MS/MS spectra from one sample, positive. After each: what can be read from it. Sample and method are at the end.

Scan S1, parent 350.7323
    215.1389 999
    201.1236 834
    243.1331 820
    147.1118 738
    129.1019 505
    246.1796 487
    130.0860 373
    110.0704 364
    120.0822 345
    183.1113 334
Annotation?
Low-mass fragments fit 147.1118 C6H15N2O2+. No confident formula. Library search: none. RT 3.3 min.

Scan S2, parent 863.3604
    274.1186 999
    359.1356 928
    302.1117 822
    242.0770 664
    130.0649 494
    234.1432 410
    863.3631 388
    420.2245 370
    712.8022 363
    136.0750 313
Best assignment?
Low-mass fragments fit 130.0649 C9H8N+. Possible markers: 130.0649 (indole methylene). No confident formula. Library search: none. RT 3.9 min.

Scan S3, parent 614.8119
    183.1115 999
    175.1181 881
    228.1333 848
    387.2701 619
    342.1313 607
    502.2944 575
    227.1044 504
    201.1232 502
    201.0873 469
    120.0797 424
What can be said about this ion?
No confident formula. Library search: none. RT 3.6 min.

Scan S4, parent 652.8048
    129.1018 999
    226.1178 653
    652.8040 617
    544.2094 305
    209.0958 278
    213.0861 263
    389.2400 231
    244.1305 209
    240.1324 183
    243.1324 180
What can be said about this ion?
No confident formula. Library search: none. RT 3.3 min.

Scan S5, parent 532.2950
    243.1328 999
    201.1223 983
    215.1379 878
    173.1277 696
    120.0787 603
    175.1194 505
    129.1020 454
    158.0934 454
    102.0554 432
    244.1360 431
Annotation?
C23H42N5O9+; most likely C23H41N5O9 as [M+H]+. No structure assigned. A better scan would help confirm this. (p = 0.92). RT 3.4 min.
Ranked candidates for C23H41N5O9 [M+H]+: CCC(C)C(N)C(=O)NC(CCC(=O)O)C(=O)NC(C)C(=O)NC(CO)C(=O)NC(CC(C)C)C(=O)O (in silico): 7%; CCC(C)C(N)C(=O)NC(CCC(=O)O)C(=O)NC(C)C(=O)NC(CO)C(=O)NC(C(=O)O)C(C)CC (in silico): 4%; none of these: 89%
Peaks: m/z 102.0554 C4H8NO2+; m/z 129.1020 C6H13N2O+; m/z 173.1277 C8H17N2O2+; m/z 175.1194 C6H15N4O2+; m/z 201.1223 C9H17N2O3+; m/z 215.1379 C10H19N2O3+; m/z 243.1328 C11H19N2O4+

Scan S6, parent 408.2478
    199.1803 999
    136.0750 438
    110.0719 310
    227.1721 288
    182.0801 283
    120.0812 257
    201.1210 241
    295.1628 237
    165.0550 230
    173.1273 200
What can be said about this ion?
Tentatively Ile-Leu-Tyr, CCC(C)C(N)C(=O)NC(CC(C)C)C(=O)NC(Cc1ccc(O)cc1)C(=O)O or a related isomer (C21H33N3O5, [M+H]+). A better scan would help confirm this. (p = 0.51). RT 3.4 min.
Ranked candidates for C21H33N3O5 [M+H]+: Ile-Leu-Tyr, CCC(C)C(N)C(=O)NC(CC(C)C)C(=O)NC(Cc1ccc(O)cc1)C(=O)O: 17%; Leu-Leu-Tyr, CC(C)CC(N)C(=O)NC(CC(C)C)C(=O)NC(Cc1ccc(O)cc1)C(=O)O: 12%; Ile-Ile-Tyr, CCC(C)C(N)C(=O)NC(C(=O)NC(Cc1ccc(O)cc1)C(=O)O)C(C)CC: 5%; Leu-Ile-Tyr, CCC(C)C(NC(=O)C(N)CC(C)C)C(=O)NC(Cc1ccc(O)cc1)C(=O)O: 4%; none of these: 62%
Peaks: m/z 110.0719 C5H8N3+; m/z 120.0812 C8H10N+; m/z 136.0750 C8H10NO+; m/z 165.0550 C9H9O3+; m/z 173.1273 C8H17N2O2+; m/z 182.0801 C9H12NO3+; m/z 199.1803 C11H23N2O+; m/z 295.1628 C15H23N2O4+

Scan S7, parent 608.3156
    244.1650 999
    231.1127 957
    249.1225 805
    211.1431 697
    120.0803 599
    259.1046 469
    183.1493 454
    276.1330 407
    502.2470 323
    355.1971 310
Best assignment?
Low-mass fragments fit 120.0803 C8H10N+. Possible markers: 120.0803 (phenylalanine immonium). No confident formula. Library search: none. RT 3.8 min.

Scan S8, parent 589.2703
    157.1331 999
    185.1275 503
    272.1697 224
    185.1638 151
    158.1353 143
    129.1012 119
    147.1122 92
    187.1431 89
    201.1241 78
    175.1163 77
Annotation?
Low-mass fragments fit 147.1122 C6H15N2O2+. No confident formula. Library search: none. RT 3.4 min.

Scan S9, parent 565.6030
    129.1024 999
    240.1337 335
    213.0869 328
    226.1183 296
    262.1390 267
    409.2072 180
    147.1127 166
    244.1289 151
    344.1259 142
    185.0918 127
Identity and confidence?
No confident formula. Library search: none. RT 3.9 min.

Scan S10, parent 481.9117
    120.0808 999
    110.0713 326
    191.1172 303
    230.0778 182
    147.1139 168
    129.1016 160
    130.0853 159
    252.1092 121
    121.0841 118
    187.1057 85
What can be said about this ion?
Low-mass fragments fit 120.0808 C8H10N+. Possible markers: 120.0808 (phenylalanine immonium). No confident formula. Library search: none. RT 4.0 min.

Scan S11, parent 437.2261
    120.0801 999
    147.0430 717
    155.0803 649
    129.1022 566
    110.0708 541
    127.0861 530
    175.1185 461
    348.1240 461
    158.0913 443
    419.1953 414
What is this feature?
No confident formula. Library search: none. RT 4.0 min.

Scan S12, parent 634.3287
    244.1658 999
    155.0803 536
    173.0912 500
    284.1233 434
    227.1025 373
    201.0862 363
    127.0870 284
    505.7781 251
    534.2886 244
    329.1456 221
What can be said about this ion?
Low-mass fragments fit 127.0870 C6H11N2O+. No confident formula. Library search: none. RT 3.8 min.

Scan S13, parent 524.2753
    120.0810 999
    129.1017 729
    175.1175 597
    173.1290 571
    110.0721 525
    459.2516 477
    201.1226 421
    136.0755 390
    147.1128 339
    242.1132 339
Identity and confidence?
Low-mass fragments fit 120.0810 C8H10N+. Possible markers: 120.0810 (phenylalanine immonium). No confident formula. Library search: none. RT 3.6 min.

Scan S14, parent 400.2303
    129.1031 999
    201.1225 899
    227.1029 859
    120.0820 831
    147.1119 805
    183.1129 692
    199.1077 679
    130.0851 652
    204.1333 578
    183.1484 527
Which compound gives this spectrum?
Low-mass fragments fit 147.1119 C6H15N2O2+, 129.1031 C6H13N2O+. No confident formula. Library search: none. RT 3.3 min.

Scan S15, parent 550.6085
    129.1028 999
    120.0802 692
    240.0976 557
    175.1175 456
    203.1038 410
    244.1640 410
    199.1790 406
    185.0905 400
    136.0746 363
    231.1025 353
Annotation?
Low-mass fragments fit 129.1028 C6H13N2O+, 120.0802 C8H10N+. Possible markers: 120.0802 (phenylalanine immonium). No confident formula. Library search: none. RT 3.7 min.

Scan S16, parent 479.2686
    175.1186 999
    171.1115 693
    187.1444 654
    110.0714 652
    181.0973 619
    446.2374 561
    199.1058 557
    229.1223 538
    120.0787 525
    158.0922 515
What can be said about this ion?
No confident formula. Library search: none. RT 3.2 min.

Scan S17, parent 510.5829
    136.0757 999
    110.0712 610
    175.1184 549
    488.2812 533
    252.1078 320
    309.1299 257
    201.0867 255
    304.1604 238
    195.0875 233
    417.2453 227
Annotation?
No confident formula. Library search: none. RT 3.3 min.

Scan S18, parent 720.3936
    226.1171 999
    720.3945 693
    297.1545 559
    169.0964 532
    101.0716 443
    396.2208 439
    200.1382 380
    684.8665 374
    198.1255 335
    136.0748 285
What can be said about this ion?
Low-mass fragments fit 101.0716 C4H9N2O+. No confident formula. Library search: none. RT 3.8 min.

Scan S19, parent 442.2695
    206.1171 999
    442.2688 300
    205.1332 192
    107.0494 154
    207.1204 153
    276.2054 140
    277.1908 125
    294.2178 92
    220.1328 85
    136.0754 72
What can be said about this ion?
C25H36N3O4+; most likely C25H35N3O4 as [M+H]+. No structure assigned. (p = 0.82). RT 3.5 min.
Ranked candidates for C25H35N3O4 [M+H]+: O=C(CCc1ccc(O)cc1)NCCCCNCCCNC(=O)CCc1ccc(O)cc1 (in silico): 9%; NCCCCN(CCCNC(=O)CCc1ccc(O)cc1)C(=O)CCc1ccc(O)cc1 (in silico): 8%; none of these: 83%
Peaks: m/z 107.0494 C7H7O+; m/z 136.0754 C8H10NO+; m/z 205.1332 C12H17N2O+; m/z 206.1171 C12H16NO2+; m/z 220.1328 C13H18NO2+; m/z 276.2054 C16H26N3O+; m/z 277.1908 C16H25N2O2+; m/z 294.2178 C16H28N3O2+; m/z 442.2688 C25H36N3O4+ precursor

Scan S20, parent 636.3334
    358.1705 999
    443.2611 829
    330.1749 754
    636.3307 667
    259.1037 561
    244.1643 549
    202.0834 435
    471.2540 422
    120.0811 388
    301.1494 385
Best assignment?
C29H46N7O9+; most likely C29H45N7O9 as [M+H]+. No structure assigned. (p = 0.89). RT 3.9 min.
Peaks: m/z 120.0811 C8H10N+; m/z 244.1643 C11H22N3O3+; m/z 358.1705 C14H24N5O6+; m/z 471.2540 C20H35N6O7+; m/z 636.3307 C29H46N7O9+ precursor

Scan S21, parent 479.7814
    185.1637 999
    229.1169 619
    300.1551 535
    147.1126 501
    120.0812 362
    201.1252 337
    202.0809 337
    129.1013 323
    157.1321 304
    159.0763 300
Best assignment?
Low-mass fragments fit 120.0812 C8H10N+. Possible markers: 120.0812 (phenylalanine immonium). No confident formula. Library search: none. RT 3.7 min.

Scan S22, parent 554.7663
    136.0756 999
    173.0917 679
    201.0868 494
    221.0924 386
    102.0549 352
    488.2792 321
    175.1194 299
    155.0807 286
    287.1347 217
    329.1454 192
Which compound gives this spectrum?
Low-mass fragments fit 102.0549 C4H8NO2+. No confident formula. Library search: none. RT 3.2 min.

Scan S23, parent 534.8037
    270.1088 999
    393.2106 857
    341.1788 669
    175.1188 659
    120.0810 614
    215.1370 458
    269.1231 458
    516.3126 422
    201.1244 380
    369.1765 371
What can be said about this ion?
Low-mass fragments fit 120.0810 C8H10N+. Possible markers: 120.0810 (phenylalanine immonium). No confident formula. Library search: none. RT 4.1 min.

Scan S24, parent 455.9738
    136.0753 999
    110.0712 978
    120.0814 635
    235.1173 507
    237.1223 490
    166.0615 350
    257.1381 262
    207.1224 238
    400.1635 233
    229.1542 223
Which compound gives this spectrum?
Low-mass fragments fit 120.0814 C8H10N+. Possible markers: 120.0814 (phenylalanine immonium). No confident formula. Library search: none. RT 3.9 min.

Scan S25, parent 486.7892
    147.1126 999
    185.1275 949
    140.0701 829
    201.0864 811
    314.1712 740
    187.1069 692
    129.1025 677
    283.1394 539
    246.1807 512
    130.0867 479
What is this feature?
Low-mass fragments fit 130.0867 C6H12NO2+. No confident formula. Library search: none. RT 4.0 min.

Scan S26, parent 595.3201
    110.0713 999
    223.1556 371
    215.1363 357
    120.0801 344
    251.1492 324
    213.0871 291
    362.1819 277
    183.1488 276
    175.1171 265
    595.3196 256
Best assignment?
Low-mass fragments fit 120.0801 C8H10N+. Possible markers: 120.0801 (phenylalanine immonium). No confident formula. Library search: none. RT 4.0 min.

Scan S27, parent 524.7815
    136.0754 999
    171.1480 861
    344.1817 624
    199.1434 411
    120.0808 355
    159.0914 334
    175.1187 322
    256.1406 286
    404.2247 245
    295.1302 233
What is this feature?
Low-mass fragments fit 159.0914 C10H11N2+, 120.0808 C8H10N+. Possible markers: 159.0914 (tryptophan immonium), 120.0808 (phenylalanine immonium). No confident formula. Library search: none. RT 4.0 min.

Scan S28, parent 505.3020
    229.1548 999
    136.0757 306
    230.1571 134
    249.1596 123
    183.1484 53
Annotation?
Tentatively CCC(C)C(NC(=O)C1CCCN1C(=O)C(NC(=O)C(N)Cc1ccc(O)cc1)C(C)CC)C(=O)O or a related isomer (C26H40N4O6, [M+H]+). Likely class: Polypeptides. (p = 0.53). RT 4.1 min.
Ranked candidates for C26H40N4O6 [M+H]+: CCC(C)C(NC(=O)C1CCCN1C(=O)C(NC(=O)C(N)Cc1ccc(O)cc1)C(C)CC)C(=O)O: 38%; CCC(C)C(NC(=O)C1CCCN1C(=O)C(CC(C)C)NC(=O)C(N)Cc1ccc(O)cc1)C(=O)O (in silico): 3%; CCC(C)C(NC(=O)C(N)Cc1ccc(O)cc1)C(=O)N1CCCC1C(=O)NC(CC(C)C)C(=O)O (in silico): 3%; none of these: 56%
Peaks: m/z 136.0757 C8H10NO+; m/z 183.1484 C10H19N2O+; m/z 229.1548 C11H21N2O3+; m/z 249.1596 C14H21N2O2+

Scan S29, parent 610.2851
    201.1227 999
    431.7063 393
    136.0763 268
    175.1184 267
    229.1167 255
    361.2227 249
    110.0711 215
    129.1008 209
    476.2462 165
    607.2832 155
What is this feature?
Low-mass fragments fit 136.0763 C8H10NO+. Possible markers: 136.0763 (tyrosine immonium). No confident formula. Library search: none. RT 3.5 min.

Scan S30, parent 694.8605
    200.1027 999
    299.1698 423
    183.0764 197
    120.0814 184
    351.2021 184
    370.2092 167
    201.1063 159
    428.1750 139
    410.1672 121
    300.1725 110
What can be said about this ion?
Low-mass fragments fit 120.0814 C8H10N+. Possible markers: 120.0814 (phenylalanine immonium). No confident formula. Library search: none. RT 3.7 min.

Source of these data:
Species: Mus musculus
Mass spectrometer: maXis
Preparation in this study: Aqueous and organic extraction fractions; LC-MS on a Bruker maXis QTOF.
Extract: aqueous
Project: Mouse dataset
Accession: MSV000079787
